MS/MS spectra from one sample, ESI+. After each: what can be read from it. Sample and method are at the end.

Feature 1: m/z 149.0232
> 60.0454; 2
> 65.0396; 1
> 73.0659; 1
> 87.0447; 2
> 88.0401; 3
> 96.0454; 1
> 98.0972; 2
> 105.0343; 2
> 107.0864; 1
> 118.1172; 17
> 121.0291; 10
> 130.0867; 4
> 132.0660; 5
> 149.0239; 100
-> Small ions: 88.0401 C3H6NO2+, 87.0447 C4H7O2+, 65.0396 C5H5+. No confident formula. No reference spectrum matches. Retention 6.4 min.

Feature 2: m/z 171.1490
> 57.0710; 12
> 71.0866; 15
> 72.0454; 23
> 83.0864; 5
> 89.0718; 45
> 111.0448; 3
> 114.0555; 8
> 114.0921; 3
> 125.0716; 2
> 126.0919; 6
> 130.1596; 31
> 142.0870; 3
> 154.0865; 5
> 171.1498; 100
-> Small ions: 126.0919 C7H12NO+, 114.0921 C6H12NO+, 89.0718 C3H9N2O+, 83.0864 C6H11+, 72.0454 C3H6NO+. No confident formula. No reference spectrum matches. Retention 6.3 min.

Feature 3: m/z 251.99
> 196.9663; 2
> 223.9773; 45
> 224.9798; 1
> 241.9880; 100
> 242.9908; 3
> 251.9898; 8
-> Likely inorganic or metal-containing ion. (p = 0.80). Retention 6.2 min.

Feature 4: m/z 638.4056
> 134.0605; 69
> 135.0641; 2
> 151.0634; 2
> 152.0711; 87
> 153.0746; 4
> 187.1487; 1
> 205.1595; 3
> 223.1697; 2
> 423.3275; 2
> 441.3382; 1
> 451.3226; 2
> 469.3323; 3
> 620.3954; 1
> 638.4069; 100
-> Small ions: 152.0711 C8H10NO2+. No confident formula. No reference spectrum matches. Retention 6.2 min.

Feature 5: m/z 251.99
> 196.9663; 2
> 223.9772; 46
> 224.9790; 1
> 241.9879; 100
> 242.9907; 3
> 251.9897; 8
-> Likely inorganic or metal-containing ion. (p = 0.80). Retention 6.4 min.

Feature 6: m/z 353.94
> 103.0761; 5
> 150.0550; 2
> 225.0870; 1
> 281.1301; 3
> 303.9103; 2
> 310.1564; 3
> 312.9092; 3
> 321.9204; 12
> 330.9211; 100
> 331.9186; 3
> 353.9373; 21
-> Likely inorganic or metal-containing ion. (p = 0.80). Retention 6.2 min.

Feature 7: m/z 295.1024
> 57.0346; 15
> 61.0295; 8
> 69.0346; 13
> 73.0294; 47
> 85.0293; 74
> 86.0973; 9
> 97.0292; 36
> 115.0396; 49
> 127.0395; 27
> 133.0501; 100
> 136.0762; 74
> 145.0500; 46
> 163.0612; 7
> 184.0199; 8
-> Small ions: 136.0762 C8H10NO+, 127.0395 C6H7O3+, 115.0396 C5H7O3+, 97.0292 C5H5O2+, 86.0973 C5H12N+, 85.0293 C4H5O2+, 73.0294 C3H5O2+. No confident formula. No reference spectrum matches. Retention 6.3 min.

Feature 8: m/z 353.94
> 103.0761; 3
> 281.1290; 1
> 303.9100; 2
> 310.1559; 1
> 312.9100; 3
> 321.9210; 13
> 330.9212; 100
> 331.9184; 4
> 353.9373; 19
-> Likely inorganic or metal-containing ion. (p = 0.80). Retention 6.4 min.

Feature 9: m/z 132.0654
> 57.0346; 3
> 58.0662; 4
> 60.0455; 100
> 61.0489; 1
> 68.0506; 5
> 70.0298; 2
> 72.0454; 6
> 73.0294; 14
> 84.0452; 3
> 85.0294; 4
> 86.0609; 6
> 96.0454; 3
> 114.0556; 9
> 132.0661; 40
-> Small ions: 114.0556 C5H8NO2+, 86.0609 C4H8NO+, 73.0294 C3H5O2+, 72.0454 C3H6NO+. No confident formula. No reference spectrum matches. Retention 5.9 min.

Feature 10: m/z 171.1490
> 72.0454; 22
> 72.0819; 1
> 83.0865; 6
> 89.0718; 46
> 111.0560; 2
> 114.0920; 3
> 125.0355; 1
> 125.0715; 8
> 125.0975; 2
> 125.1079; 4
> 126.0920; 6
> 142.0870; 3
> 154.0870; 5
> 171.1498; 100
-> Small ions: 126.0920 C7H12NO+, 125.1079 C7H13N2+, 114.0920 C6H12NO+, 89.0718 C3H9N2O+, 83.0865 C6H11+, 72.0454 C3H6NO+. No confident formula. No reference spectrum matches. Retention 6.4 min.

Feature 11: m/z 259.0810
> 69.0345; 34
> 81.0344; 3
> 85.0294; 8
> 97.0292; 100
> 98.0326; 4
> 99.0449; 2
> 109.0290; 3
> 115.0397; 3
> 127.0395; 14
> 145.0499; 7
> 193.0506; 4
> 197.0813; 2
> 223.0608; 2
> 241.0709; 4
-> Small ions: 127.0395 C6H7O3+, 97.0292 C5H5O2+, 85.0294 C4H5O2+. No confident formula. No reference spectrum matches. Retention 6.0 min.

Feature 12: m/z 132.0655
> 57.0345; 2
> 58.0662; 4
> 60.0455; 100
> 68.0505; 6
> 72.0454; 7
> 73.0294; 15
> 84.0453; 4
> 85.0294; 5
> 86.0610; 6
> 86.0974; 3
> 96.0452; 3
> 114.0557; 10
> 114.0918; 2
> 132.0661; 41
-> Small ions: 114.0557 C5H8NO2+, 86.0610 C4H8NO+, 85.0294 C4H5O2+, 73.0294 C3H5O2+, 72.0454 C3H6NO+, 68.0505 C4H6N+. No confident formula. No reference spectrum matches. Retention 6.5 min.

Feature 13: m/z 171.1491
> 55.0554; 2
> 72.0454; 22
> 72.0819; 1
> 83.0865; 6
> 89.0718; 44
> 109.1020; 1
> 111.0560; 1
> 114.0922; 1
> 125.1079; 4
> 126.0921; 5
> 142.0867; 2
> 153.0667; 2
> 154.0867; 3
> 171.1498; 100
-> Small ions: 126.0921 C7H12NO+, 125.1079 C7H13N2+, 89.0718 C3H9N2O+, 83.0865 C6H11+, 72.0454 C3H6NO+. No confident formula. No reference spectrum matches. Retention 6.1 min.

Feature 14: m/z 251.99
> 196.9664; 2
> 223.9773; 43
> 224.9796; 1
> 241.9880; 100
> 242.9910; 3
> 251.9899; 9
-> Likely inorganic or metal-containing ion. (p = 0.80). Retention 6.5 min.

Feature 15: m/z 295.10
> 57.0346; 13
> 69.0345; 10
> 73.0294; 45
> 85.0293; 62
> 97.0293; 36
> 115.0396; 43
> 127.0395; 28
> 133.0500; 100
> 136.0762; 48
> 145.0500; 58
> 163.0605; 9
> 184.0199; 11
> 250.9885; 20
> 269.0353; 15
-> Small ions: 127.0395 C6H7O3+, 115.0396 C5H7O3+, 97.0293 C5H5O2+, 85.0293 C4H5O2+, 73.0294 C3H5O2+, 69.0345 C4H5O+. No confident formula. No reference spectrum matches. Retention 5.9 min.

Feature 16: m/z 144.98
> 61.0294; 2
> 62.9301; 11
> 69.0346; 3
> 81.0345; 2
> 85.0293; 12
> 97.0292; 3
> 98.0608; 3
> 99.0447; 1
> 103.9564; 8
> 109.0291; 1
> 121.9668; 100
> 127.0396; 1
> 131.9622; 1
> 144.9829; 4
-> Likely inorganic or metal-containing ion. (p = 0.80). Retention 6.3 min.

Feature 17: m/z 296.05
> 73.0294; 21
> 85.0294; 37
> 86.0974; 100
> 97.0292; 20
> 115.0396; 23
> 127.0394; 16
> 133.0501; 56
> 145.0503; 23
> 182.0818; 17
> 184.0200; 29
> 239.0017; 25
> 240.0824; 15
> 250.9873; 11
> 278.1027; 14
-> Small ions: 145.0503 C6H9O4+, 127.0394 C6H7O3+, 115.0396 C5H7O3+, 86.0974 C5H12N+, 85.0294 C4H5O2+, 73.0294 C3H5O2+. No confident formula. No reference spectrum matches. Retention 6.5 min.

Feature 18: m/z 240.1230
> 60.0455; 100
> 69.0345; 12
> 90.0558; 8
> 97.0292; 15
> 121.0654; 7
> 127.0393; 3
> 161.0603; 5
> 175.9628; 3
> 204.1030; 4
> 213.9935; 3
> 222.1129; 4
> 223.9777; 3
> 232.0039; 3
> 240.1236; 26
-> Small ions: 121.0654 C8H9O+, 97.0292 C5H5O2+, 90.0558 C3H8NO2+, 69.0345 C4H5O+. No confident formula. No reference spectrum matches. Retention 6.3 min.

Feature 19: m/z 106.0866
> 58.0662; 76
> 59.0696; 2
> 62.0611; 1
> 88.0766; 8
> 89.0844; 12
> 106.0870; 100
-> Small ions: 88.0766 C4H10NO+. No confident formula. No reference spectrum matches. Retention 6.2 min.

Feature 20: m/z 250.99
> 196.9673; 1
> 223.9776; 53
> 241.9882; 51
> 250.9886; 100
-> Likely inorganic or metal-containing ion. (p = 0.80). Retention 6.2 min.

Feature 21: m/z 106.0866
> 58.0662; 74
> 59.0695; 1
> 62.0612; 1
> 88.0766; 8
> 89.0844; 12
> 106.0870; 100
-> Small ions: 88.0766 C4H10NO+. No confident formula. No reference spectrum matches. Retention 6.3 min.

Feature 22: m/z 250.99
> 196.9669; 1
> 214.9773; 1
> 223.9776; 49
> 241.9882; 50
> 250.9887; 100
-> Likely inorganic or metal-containing ion. (p = 0.80). Retention 6.4 min.

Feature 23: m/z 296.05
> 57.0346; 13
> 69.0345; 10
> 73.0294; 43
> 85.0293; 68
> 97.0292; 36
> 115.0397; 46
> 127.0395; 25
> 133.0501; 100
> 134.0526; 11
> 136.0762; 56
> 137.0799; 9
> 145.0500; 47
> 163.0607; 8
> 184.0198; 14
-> Small ions: 127.0395 C6H7O3+, 115.0397 C5H7O3+, 85.0293 C4H5O2+, 73.0294 C3H5O2+, 69.0345 C4H5O+. No confident formula. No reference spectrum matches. Retention 6.1 min.

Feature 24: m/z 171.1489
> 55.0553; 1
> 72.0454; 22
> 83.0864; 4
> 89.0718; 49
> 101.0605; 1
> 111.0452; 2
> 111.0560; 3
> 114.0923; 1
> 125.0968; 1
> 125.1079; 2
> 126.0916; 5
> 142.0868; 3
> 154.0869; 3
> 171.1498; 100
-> Small ions: 89.0718 C3H9N2O+, 83.0864 C6H11+, 72.0454 C3H6NO+. No confident formula. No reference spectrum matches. Retention 5.9 min.

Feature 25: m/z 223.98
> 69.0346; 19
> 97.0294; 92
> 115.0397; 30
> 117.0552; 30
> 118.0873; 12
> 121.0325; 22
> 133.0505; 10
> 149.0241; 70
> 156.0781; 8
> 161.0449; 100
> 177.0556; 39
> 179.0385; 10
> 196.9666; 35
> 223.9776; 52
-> No confident formula. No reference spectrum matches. Retention 5.9 min.

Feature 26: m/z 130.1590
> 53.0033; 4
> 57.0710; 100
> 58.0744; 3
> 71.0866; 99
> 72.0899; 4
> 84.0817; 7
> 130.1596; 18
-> Small ions: 71.0866 C5H11+. No confident formula. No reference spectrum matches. Retention 6.3 min.

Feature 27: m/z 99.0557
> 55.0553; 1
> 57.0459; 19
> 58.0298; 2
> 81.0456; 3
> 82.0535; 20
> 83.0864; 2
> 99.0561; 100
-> Small ions: 81.0456 C4H5N2+. No confident formula. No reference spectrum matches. Retention 5.9 min.

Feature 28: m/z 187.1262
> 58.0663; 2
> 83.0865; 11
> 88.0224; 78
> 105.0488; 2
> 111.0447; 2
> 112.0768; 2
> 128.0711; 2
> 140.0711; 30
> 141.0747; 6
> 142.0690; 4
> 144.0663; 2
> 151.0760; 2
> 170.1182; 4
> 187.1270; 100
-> Small ions: 83.0865 C6H11+. No confident formula. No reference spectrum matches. Retention 6.3 min.

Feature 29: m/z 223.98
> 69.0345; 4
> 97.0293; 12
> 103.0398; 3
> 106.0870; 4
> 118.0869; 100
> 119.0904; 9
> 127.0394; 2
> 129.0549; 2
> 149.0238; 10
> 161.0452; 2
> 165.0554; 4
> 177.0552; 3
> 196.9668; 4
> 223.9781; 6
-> No confident formula. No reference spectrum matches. Retention 6.3 min.

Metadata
Sample origin: Avena barbata
Instrument: Q Exactive
Study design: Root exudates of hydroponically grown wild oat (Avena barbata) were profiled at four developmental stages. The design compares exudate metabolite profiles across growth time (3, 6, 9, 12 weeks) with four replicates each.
Preparation in this study: Root exudates extracted with methanol; LC-MS/MS on Q Exactive in positive ionization mode.
This injection: time: 12 weeks; method: positive mode, MS/MS, Q Exactive; setting: hydroponic culture; material: root exudate; extract: methanol
Study: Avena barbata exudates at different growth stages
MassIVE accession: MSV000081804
